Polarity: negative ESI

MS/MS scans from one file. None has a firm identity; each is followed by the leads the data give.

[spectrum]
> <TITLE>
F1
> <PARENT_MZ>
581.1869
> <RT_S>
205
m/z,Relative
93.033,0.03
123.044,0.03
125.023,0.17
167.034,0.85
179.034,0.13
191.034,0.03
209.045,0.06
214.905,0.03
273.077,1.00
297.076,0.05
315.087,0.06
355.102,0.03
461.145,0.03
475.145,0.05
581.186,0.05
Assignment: [M-H]- of C27H34O14; a weak lead is naringin dihydrochalcone, CC1OC(OC2C(Oc3cc(O)c(C(=O)CCc4ccc(O)cc4)c(O)c3)OC(CO)C(O)C2O)C(O)C(O)C1O or something close to it.

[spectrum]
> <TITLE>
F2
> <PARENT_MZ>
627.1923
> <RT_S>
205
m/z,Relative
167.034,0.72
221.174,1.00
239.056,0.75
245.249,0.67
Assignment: Tentative composition C28H35O16-.

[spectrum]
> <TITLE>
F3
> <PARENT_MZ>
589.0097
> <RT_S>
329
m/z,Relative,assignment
66.008,0.03,
126.904,0.73,BrO3-
131.022,1.00,
132.030,0.20,C4H6NO4-
166.999,0.16,
215.089,0.06,
291.085,0.03,
320.964,0.03,
347.975,0.12,C10H21Br2ClN-
383.952,0.15,C14H10BrClN2O4-•
Assignment: Tentative composition C23H28Br2ClN2O4-. Likely class: Purine nucleosides.

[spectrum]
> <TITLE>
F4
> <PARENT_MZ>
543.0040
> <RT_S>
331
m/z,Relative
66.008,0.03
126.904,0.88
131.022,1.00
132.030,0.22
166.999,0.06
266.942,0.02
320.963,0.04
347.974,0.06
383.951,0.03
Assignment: Ion formula C18H13BrN10O4P-; adduct and structure open.

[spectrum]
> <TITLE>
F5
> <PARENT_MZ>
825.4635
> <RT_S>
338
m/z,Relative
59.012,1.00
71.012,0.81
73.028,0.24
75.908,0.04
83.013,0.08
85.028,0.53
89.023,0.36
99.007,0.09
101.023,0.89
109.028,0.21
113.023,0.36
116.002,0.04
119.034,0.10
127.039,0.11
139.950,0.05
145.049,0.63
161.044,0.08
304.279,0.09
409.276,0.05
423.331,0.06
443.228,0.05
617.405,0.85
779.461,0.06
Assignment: Ion formula C43H69O15-; adduct and structure open.

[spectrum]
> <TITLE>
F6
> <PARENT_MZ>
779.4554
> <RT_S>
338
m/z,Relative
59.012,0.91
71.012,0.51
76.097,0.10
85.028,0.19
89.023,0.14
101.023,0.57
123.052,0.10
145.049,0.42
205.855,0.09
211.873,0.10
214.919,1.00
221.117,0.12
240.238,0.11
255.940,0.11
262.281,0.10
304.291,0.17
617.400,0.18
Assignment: C42H67O13-; most likely C42H68O13 as [M-H]-. No structure assigned. Much of the strong signal is not assigned to this ion.

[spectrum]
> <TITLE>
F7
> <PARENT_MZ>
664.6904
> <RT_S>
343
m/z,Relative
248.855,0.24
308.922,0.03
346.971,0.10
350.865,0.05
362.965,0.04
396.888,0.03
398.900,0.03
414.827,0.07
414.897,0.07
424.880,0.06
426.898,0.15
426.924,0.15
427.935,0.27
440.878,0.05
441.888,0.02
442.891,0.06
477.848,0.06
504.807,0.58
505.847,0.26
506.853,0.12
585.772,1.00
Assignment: Reads as inorganic or metal-containing ion.

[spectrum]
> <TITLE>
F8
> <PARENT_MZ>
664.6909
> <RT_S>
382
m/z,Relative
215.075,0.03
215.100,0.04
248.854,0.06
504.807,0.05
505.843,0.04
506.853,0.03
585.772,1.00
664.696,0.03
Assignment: Reads as inorganic or metal-containing ion.

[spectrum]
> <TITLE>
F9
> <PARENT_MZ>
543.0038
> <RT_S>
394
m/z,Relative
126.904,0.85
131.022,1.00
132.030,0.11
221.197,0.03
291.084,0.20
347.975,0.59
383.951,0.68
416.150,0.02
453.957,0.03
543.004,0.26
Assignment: Ion formula C18H13BrN10O4P-; adduct and structure open.

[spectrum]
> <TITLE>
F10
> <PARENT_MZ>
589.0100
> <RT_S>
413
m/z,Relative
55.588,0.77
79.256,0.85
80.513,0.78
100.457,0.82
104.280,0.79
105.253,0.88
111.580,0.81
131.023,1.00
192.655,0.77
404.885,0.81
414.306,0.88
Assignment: Reads as inorganic or metal-containing ion. A better scan would help confirm this.

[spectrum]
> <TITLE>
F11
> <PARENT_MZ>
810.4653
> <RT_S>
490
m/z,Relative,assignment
57.033,0.10,
83.049,0.04,
85.028,1.00,
85.064,0.06,
109.064,0.12,C5H7N3-•
111.044,0.23,C4H5N3O-•
122.036,0.02,
123.044,0.07,
123.080,0.15,C6H9N3-•
135.080,0.16,C7H9N3-•
140.083,0.17,C6H10N3O-
143.070,0.07,
144.055,0.78,
149.060,0.17,
151.075,0.25,C7H9N3O-•
153.091,0.08,C9H13O2-
155.107,0.07,
162.068,0.04,
163.075,0.05,
163.111,0.03,
165.055,0.02,
166.062,0.20,C7H8N3O2-
191.107,0.18,C12H15O2-
205.123,0.05,C13H17O2-
223.133,0.04,
259.168,0.03,
293.174,0.02,
303.160,0.08,C18H23O4-
Assignment: [M-H]- of C43H65N5O10; best candidate, uncertain: Telithromycin, CCC1OC(=O)C(C)C(=O)C(C)C(OC2OC(C)CC(N(C)C)C2O)C(C)(OC)CC(C)C(=O)C(C)C2N(CCCCn3cnc(-c4cccnc4)c3)C(=O)OC12C. Likely class: Organooxygen compounds.
Ranked candidates for C43H65N5O10 [M-H]-: 0.54 Telithromycin, CCC1OC(=O)C(C)C(=O)C(C)C(OC2OC(C)CC(N(C)C)C2O)C(C)(OC)CC(C)C(=O)C(C)C2N(CCCCn3cnc(-c4cccnc4)c3)C(=O)OC12C; 0.06 CCC1OC(=O)C(C)C(=O)C(C)C(OC2OC(C)CC(N(C)CC)C2O)C(C)(OC)CC(C)C(=O)C(C)C2N(CCCn3cnc(-c4cccnc4)c3)C(=O)OC12C; 0.05 CCC1OC(=O)C(C)C(=O)C(C)C(OC2OC(C)CC(N(C)C)C2O)C(C)(OC)CC(C)C(=O)C(C)C2N(CCCCn3cnc(-c4ccncc4)c3)C(=O)OC12C; 0.04 CCC1OC(=O)C(C)C(=O)C(C)C(OC2OC(C)CC(N(C)C)C2O)C(C)(OC)CC(C)C(=O)CC2N(CCCCn3cnc(-c4ccncc4)c3)C(=O)OC12CC; 0.31 something else

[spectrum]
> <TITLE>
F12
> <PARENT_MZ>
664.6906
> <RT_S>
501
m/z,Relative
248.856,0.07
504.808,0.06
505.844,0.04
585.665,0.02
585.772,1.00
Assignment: Reads as inorganic or metal-containing ion.

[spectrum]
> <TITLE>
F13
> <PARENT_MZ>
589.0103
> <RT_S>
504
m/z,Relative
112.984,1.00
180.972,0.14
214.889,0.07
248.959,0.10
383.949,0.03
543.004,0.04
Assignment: Reads as inorganic or metal-containing ion.
